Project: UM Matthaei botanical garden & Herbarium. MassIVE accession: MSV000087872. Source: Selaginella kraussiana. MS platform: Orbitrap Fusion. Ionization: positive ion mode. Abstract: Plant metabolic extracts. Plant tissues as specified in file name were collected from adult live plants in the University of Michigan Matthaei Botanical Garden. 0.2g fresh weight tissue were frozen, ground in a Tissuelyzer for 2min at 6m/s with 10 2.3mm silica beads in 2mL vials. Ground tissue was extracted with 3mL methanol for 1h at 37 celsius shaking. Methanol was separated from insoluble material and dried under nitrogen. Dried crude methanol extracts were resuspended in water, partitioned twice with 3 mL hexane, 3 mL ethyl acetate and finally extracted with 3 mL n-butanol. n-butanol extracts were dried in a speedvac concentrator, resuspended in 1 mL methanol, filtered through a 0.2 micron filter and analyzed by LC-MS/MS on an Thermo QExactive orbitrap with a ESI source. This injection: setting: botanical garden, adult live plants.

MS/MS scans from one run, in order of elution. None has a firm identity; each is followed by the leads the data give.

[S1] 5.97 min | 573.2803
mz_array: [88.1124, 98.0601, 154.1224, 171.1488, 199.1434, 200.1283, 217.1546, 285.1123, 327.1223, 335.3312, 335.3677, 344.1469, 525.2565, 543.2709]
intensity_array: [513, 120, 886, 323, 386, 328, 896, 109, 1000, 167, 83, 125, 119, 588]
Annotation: Precursor loses CH2O to 543.2709. Small ions: 98.0601 C5H8NO+, 88.1124 C5H14N+.

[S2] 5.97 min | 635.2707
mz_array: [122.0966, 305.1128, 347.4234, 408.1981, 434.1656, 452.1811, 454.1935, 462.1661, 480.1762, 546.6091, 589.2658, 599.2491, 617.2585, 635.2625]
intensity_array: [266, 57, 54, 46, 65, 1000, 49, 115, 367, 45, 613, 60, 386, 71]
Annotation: Precursor loses H2O to 617.2585, CH2O2 to 589.2658. Small ions: 122.0966 C8H12N+. Formula candidates: C33H39N4O9+ (score 0.34, explains 81%).

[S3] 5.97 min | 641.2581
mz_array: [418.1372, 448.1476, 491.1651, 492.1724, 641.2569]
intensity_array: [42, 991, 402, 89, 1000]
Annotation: Ion formula probably C32H42NaO12+. This scan alone may not settle the call. Confidence 0.70.
Peak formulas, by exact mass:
448.1476 = C24H25NaO7+•
641.2569 = C32H42NaO12+ precursor

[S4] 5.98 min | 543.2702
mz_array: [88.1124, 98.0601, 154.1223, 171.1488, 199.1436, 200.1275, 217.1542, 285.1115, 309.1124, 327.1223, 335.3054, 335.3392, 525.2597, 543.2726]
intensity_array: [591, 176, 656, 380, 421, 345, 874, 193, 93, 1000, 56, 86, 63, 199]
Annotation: Formula candidates: C29H39N2O8+ (score 0.57, explains 78%). Top candidate: [M+H]+ of C29H38N2O8. If C29H39N2O8+: fragment formulas: 525.2597 C29H37N2O7+, 327.1223 C19H19O5+, 309.1124 C19H17O4+, 285.1115 C17H17O4+, 217.1542 C10H21N2O3+, 200.1275 C10H18NO3+, 199.1436 C10H19N2O2+, 171.1488 C9H19N2O+, 154.1223 C9H16NO+, 98.0601 C5H8NO+, 88.1124 C5H14N+.

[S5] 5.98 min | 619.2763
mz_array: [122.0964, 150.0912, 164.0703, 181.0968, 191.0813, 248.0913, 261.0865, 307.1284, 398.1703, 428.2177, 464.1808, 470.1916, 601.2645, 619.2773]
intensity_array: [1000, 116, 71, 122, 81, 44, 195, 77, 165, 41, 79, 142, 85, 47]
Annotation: Ion C33H39N4O8+, likely [M+H]+ of C33H38N4O8; structure open. Confidence 0.78.
Peak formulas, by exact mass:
122.0964 = C8H12N+
150.0912 = C9H12NO+
164.0703 = C9H10NO2+
181.0968 = C9H13N2O2+
191.0813 = C10H11N2O2+
248.0913 = C13H14NO4+
261.0865 = C13H13N2O4+
307.1284 = C15H19N2O5+
398.1703 = C21H24N3O5+
428.2177 = C23H30N3O5+
464.1808 = C25H26N3O6+
470.1916 = C24H28N3O7+
601.2645 = C33H37N4O7+ (loss of H2O)
619.2773 = C33H39N4O8+ precursor

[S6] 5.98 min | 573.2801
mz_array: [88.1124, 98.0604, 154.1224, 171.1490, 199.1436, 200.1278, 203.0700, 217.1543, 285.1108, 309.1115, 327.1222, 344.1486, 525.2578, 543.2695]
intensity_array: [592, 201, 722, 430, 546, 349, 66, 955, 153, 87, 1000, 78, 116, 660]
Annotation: Precursor loses CH2O to 543.2695. Small ions: 98.0604 C5H8NO+, 88.1124 C5H14N+. Formula candidates: C30H41N2O9+ (score 0.16, explains 91%).

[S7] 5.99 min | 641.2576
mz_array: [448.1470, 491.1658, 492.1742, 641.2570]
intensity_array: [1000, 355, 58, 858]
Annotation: Ion formula probably C32H42NaO12+. This scan alone may not settle the call.

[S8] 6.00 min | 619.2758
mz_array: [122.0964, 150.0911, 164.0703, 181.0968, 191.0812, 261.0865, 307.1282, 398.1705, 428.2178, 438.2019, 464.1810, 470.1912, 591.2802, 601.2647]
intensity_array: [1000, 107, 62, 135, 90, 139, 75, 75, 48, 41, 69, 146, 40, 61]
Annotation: Ion C33H39N4O8+, likely [M+H]+ of C33H38N4O8; structure open. Confidence 0.78.
Peak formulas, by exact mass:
122.0964 = C8H12N+
150.0911 = C9H12NO+
164.0703 = C9H10NO2+
181.0968 = C9H13N2O2+
191.0812 = C10H11N2O2+
261.0865 = C13H13N2O4+
307.1282 = C15H19N2O5+
398.1705 = C21H24N3O5+
428.2178 = C23H30N3O5+
438.2019 = C24H28N3O5+
464.1810 = C25H26N3O6+
470.1912 = C24H28N3O7+
591.2802 = C32H39N4O7+ (loss of CO)
601.2647 = C33H37N4O7+ (loss of H2O)

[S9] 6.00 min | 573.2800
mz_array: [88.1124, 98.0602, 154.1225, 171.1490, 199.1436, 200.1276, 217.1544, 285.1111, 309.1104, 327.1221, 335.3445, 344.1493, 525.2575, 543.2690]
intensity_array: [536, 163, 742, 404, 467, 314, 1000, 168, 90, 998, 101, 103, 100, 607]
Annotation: Precursor loses CH2O to 543.2690. Small ions: 98.0602 C5H8NO+, 88.1124 C5H14N+. Formula candidates: C30H41N2O9+ (score 0.13, explains 86%).

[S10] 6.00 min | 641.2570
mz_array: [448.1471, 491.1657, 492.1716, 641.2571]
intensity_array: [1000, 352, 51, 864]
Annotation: Ion formula probably C32H42NaO12+. This scan alone may not settle the call.

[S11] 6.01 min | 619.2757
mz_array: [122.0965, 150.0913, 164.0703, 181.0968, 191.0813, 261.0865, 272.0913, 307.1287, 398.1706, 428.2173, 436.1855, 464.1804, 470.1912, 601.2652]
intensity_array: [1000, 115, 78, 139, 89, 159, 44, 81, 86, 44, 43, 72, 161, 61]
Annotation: Ion C33H39N4O8+, likely [M+H]+ of C33H38N4O8; structure open. Confidence 0.78.
Peak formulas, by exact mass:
122.0965 = C8H12N+
150.0913 = C9H12NO+
164.0703 = C9H10NO2+
181.0968 = C9H13N2O2+
191.0813 = C10H11N2O2+
261.0865 = C13H13N2O4+
272.0913 = C15H14NO4+
307.1287 = C15H19N2O5+
398.1706 = C21H24N3O5+
428.2173 = C23H30N3O5+
436.1855 = C24H26N3O5+
464.1804 = C25H26N3O6+
470.1912 = C24H28N3O7+
601.2652 = C33H37N4O7+ (loss of H2O)

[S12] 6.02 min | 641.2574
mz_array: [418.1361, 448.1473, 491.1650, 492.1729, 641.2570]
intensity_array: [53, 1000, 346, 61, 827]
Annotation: Ion formula probably C32H42NaO12+. This scan alone may not settle the call.

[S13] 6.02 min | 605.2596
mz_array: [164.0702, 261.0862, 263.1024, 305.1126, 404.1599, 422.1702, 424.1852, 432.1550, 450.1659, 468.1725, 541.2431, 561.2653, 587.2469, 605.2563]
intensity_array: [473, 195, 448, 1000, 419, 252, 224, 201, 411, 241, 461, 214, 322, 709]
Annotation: Precursor loses CH2O2 + H2O to 541.2431. Formula candidates: C30H36F3N4O6+ (score 0.10, explains 96%).

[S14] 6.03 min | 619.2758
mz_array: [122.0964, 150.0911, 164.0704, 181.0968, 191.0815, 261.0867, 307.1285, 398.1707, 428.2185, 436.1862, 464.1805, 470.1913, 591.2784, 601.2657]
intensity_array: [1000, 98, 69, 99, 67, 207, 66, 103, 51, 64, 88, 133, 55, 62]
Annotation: Ion C33H39N4O8+, likely [M+H]+ of C33H38N4O8; structure open. Confidence 0.78.
Peak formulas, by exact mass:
122.0964 = C8H12N+
150.0911 = C9H12NO+
164.0704 = C9H10NO2+
181.0968 = C9H13N2O2+
191.0815 = C10H11N2O2+
261.0867 = C13H13N2O4+
307.1285 = C15H19N2O5+
398.1707 = C21H24N3O5+
428.2185 = C23H30N3O5+
436.1862 = C24H26N3O5+
464.1805 = C25H26N3O6+
470.1913 = C24H28N3O7+
601.2657 = C33H37N4O7+ (loss of H2O)

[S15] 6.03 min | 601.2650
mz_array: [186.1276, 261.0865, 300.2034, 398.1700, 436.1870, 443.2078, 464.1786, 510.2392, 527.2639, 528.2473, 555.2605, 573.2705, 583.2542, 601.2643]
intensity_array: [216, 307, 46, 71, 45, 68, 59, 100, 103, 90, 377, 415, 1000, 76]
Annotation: Ion C33H37N4O7+, likely [M+H]+ of C33H36N4O7; structure open. Confidence 0.85.
Peak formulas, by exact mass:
186.1276 = C13H16N+
261.0865 = C13H13N2O4+
398.1700 = C21H24N3O5+
436.1870 = C24H26N3O5+
510.2392 = C31H32N3O4+ (loss of C2H5NO3)
527.2639 = C31H35N4O4+ (loss of C2H2O3)
528.2473 = C31H34N3O5+ (loss of C2H3NO2)
555.2605 = C32H35N4O5+ (loss of CH2O2)
573.2705 = C32H37N4O6+ (loss of CO)
583.2542 = C33H35N4O6+ (loss of H2O)
601.2643 = C33H37N4O7+ precursor

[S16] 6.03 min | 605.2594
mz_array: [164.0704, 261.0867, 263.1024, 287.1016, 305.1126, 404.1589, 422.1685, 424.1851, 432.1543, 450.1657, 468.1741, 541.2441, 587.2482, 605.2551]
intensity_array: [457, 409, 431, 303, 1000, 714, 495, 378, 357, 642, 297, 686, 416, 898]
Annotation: Precursor loses H2O to 587.2482, CH2O2 + H2O to 541.2441.

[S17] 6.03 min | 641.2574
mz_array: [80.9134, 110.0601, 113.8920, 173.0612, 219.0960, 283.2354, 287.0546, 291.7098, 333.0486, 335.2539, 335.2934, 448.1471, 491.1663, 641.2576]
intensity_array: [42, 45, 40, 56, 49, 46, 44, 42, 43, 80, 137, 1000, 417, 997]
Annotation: Ion formula probably C32H42NaO12+. This scan alone may not settle the call.

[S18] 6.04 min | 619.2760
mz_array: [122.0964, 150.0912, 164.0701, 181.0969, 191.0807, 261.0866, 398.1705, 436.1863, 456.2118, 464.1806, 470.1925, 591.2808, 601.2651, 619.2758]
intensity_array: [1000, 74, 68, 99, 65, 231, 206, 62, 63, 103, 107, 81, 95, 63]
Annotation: Ion C33H39N4O8+, likely [M+H]+ of C33H38N4O8; structure open. Confidence 0.78.
Peak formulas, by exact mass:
122.0964 = C8H12N+
150.0912 = C9H12NO+
164.0701 = C9H10NO2+
181.0969 = C9H13N2O2+
191.0807 = C10H11N2O2+
261.0866 = C13H13N2O4+
398.1705 = C21H24N3O5+
436.1863 = C24H26N3O5+
456.2118 = C24H30N3O6+
464.1806 = C25H26N3O6+
470.1925 = C24H28N3O7+
591.2808 = C32H39N4O7+ (loss of CO)
601.2651 = C33H37N4O7+ (loss of H2O)
619.2758 = C33H39N4O8+ precursor

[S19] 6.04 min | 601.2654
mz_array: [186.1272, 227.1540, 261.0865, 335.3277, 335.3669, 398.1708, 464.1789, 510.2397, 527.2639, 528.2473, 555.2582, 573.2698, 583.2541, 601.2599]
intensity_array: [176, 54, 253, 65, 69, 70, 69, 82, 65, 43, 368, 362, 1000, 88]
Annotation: Ion C33H37N4O7+, likely [M+H]+ of C33H36N4O7; structure open. Confidence 0.86.
Peak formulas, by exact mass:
186.1272 = C13H16N+
227.1540 = C15H19N2+
261.0865 = C13H13N2O4+
398.1708 = C21H24N3O5+
510.2397 = C31H32N3O4+ (loss of C2H5NO3)
527.2639 = C31H35N4O4+ (loss of C2H2O3)
528.2473 = C31H34N3O5+ (loss of C2H3NO2)
555.2582 = C32H35N4O5+ (loss of CH2O2)
573.2698 = C32H37N4O6+ (loss of CO)
583.2541 = C33H35N4O6+ (loss of H2O)
601.2599 = C33H37N4O7+ precursor

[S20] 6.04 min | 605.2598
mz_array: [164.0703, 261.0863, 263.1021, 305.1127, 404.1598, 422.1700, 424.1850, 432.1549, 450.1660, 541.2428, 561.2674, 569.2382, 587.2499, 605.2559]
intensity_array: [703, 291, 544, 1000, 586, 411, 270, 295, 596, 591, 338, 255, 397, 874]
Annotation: Precursor loses H2O to 587.2499, 2 H2O to 569.2382, CH2O2 + H2O to 541.2428.

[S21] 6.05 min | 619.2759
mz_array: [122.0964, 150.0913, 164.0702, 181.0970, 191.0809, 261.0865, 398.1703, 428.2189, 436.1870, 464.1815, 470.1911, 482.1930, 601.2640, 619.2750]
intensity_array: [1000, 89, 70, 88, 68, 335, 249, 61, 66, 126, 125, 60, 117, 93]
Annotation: Ion C33H39N4O8+, likely [M+H]+ of C33H38N4O8; structure open. Confidence 0.78.
Peak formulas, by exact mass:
122.0964 = C8H12N+
150.0913 = C9H12NO+
164.0702 = C9H10NO2+
181.0970 = C9H13N2O2+
191.0809 = C10H11N2O2+
261.0865 = C13H13N2O4+
398.1703 = C21H24N3O5+
428.2189 = C23H30N3O5+
436.1870 = C24H26N3O5+
464.1815 = C25H26N3O6+
470.1911 = C24H28N3O7+
482.1930 = C25H28N3O7+
601.2640 = C33H37N4O7+ (loss of H2O)
619.2750 = C33H39N4O8+ precursor

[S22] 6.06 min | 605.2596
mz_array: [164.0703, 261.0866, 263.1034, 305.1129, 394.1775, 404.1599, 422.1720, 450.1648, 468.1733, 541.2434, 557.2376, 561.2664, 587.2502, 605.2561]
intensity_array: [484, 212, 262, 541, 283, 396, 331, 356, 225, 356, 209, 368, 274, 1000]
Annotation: Precursor loses H2O to 587.2502, CH2O2 + H2O to 541.2434.

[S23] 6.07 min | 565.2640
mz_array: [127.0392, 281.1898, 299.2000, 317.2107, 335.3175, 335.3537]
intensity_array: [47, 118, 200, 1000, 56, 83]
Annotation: Ion formula probably C29H41O11+. Confidence 0.88.
Peak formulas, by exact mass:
127.0392 = C6H7O3+
281.1898 = C20H25O+
299.2000 = C20H27O2+
317.2107 = C20H29O3+

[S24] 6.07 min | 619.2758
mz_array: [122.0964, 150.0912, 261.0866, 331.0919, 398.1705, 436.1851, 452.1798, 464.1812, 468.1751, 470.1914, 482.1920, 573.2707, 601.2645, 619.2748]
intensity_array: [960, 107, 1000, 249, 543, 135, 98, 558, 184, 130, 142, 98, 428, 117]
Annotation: Ion C33H39N4O8+, likely [M+H]+ of C33H38N4O8; structure open. Confidence 0.76.
Peak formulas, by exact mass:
122.0964 = C8H12N+
150.0912 = C9H12NO+
261.0866 = C13H13N2O4+
331.0919 = C16H15N2O6+
398.1705 = C21H24N3O5+
452.1798 = C24H26N3O6+
464.1812 = C25H26N3O6+
468.1751 = C24H26N3O7+
470.1914 = C24H28N3O7+
482.1920 = C25H28N3O7+
573.2707 = C32H37N4O6+ (loss of CH2O2)
601.2645 = C33H37N4O7+ (loss of H2O)
619.2748 = C33H39N4O8+ precursor

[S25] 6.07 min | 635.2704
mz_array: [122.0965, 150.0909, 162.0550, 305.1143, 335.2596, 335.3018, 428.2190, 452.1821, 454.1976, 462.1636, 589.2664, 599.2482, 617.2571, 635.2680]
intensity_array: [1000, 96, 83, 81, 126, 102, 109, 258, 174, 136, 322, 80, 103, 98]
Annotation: Precursor loses CH2O2 to 589.2664. Small ions: 122.0965 C8H12N+. Formula candidates: C33H39N4O9+ (score 0.21, explains 92%).

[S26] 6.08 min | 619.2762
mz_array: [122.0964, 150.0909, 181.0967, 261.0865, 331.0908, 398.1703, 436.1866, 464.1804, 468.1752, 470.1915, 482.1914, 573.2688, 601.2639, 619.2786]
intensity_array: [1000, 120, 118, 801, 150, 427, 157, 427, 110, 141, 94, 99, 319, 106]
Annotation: Ion C33H39N4O8+, likely [M+H]+ of C33H38N4O8; structure open. Confidence 0.77.
Peak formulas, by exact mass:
122.0964 = C8H12N+
150.0909 = C9H12NO+
181.0967 = C9H13N2O2+
261.0865 = C13H13N2O4+
398.1703 = C21H24N3O5+
436.1866 = C24H26N3O5+
464.1804 = C25H26N3O6+
468.1752 = C24H26N3O7+
470.1915 = C24H28N3O7+
482.1914 = C25H28N3O7+
573.2688 = C32H37N4O6+ (loss of CH2O2)
601.2639 = C33H37N4O7+ (loss of H2O)
619.2786 = C33H39N4O8+ precursor

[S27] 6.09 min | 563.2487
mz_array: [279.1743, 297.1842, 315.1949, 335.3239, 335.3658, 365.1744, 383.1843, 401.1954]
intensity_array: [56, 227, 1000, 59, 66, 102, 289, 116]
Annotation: Ion formula probably C29H39O11+. Likely class: Prenol lipids. Confidence 0.80.
Peak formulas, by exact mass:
279.1743 = C20H23O+
297.1842 = C20H25O2+
315.1949 = C20H27O3+
365.1744 = C23H25O4+
383.1843 = C23H27O5+
401.1954 = C23H29O6+

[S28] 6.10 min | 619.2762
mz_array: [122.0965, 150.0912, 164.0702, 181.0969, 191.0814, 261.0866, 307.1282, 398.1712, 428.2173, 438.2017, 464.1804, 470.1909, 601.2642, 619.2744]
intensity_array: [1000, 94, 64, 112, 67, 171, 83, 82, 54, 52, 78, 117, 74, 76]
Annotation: Ion C33H39N4O8+, likely [M+H]+ of C33H38N4O8; structure open. Confidence 0.78.
Peak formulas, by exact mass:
122.0965 = C8H12N+
150.0912 = C9H12NO+
164.0702 = C9H10NO2+
181.0969 = C9H13N2O2+
191.0814 = C10H11N2O2+
261.0866 = C13H13N2O4+
307.1282 = C15H19N2O5+
398.1712 = C21H24N3O5+
428.2173 = C23H30N3O5+
438.2017 = C24H28N3O5+
464.1804 = C25H26N3O6+
470.1909 = C24H28N3O7+
601.2642 = C33H37N4O7+ (loss of H2O)
619.2744 = C33H39N4O8+ precursor

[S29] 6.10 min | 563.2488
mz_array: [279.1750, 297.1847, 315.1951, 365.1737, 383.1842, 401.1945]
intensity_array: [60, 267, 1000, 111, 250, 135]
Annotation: Ion formula probably C29H39O11+. Likely class: Prenol lipids. Confidence 0.80.
Peak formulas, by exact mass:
279.1750 = C20H23O+
297.1847 = C20H25O2+
315.1951 = C20H27O3+
365.1737 = C23H25O4+
383.1842 = C23H27O5+
401.1945 = C23H29O6+
